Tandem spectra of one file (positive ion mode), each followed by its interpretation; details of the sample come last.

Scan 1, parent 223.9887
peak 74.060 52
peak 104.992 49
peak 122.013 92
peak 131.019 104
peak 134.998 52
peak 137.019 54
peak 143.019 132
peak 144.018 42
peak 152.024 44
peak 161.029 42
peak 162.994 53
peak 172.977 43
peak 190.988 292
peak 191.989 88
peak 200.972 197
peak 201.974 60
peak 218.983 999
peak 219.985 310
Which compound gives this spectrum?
Reads as metal adduct ion. Confidence 0.58. Retention 14 s.

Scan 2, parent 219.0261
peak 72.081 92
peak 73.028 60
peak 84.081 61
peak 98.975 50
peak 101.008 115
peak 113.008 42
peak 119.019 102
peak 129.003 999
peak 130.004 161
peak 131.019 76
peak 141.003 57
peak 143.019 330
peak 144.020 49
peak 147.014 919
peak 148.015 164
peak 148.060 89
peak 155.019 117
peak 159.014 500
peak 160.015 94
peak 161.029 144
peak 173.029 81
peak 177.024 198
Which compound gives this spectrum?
Fragments with one fitting formula: 73.028 C3H5O2+. Retention 16 s.

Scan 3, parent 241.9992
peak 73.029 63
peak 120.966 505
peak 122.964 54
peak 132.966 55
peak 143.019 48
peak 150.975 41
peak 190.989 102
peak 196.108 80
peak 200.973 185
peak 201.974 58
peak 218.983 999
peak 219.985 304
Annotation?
Reads as inorganic or metal-containing ion. This scan alone may not settle the call. Confidence 0.78. Retention 15 s.

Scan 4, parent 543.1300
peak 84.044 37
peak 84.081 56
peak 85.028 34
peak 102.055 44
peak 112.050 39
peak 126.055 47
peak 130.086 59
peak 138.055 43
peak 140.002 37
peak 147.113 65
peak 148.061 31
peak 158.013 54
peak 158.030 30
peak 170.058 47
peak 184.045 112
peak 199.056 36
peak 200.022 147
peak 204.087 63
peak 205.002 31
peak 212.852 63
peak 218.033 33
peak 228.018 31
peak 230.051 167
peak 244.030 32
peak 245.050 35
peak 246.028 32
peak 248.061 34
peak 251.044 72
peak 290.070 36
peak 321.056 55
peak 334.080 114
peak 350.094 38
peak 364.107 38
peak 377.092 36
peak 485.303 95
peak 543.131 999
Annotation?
Fragments with one fitting formula: 102.055 C4H8NO2+, 85.028 C4H5O2+, 84.081 C5H10N+, 84.044 C4H6NO+. Often a marker: 84.081 (lysine or pipecolate immonium), 84.044 (glutamate or glutamine fragment); isomers are possible. Retention 16 s.

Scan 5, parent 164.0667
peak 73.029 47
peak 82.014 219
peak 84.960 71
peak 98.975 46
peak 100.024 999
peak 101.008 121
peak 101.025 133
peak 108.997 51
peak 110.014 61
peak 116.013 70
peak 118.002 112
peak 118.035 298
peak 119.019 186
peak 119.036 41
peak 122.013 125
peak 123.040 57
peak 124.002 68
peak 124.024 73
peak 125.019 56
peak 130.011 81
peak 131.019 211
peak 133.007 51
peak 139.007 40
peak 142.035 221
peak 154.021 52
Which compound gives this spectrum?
Probably not a sample metabolite as such: magnesium adduct ion, MgC6H10N3O+. Confidence 0.87. Retention 14 s.

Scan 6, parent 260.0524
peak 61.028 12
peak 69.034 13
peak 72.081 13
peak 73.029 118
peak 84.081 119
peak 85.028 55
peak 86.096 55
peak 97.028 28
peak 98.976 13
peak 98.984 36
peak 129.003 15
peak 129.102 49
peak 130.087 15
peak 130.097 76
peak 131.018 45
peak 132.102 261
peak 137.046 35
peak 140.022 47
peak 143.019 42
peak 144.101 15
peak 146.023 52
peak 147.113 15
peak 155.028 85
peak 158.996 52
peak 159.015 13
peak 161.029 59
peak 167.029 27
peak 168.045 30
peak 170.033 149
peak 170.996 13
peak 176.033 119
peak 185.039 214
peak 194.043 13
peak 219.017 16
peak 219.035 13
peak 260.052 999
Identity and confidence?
Ion formula probably C6H15NO8P+. The call may need more than this one scan. Retention 17 s.

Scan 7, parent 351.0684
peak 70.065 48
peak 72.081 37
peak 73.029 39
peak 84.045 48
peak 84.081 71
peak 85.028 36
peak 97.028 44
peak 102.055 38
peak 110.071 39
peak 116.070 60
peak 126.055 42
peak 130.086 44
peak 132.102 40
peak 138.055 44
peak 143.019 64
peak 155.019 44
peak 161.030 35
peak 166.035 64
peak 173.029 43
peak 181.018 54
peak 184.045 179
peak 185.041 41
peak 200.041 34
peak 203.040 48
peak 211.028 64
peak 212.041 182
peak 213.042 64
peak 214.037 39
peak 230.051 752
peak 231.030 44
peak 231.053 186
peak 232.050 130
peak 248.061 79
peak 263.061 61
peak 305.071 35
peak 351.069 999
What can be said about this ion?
Fragments with one fitting formula: 138.055 C7H8NO2+, 116.070 C5H10NO2+, 102.055 C4H8NO2+, 84.081 C5H10N+, 84.045 C4H6NO+, 73.029 C3H5O2+, 70.065 C4H8N+. Retention 17 s.

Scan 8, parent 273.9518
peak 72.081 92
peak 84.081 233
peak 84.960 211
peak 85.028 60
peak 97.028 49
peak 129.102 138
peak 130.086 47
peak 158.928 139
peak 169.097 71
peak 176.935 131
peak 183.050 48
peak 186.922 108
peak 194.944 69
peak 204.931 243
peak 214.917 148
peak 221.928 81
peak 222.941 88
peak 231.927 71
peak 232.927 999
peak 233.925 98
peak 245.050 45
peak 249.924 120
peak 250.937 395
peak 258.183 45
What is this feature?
Reads as inorganic or metal-containing ion. Confidence 0.80. Retention 14 s.

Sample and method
Source: Mus musculus
Instrument: Q Exactive
Method: C18 UHPLC, Q Exactive, positive mode
Strain: C57BL/6N
Material: feces
Dataset: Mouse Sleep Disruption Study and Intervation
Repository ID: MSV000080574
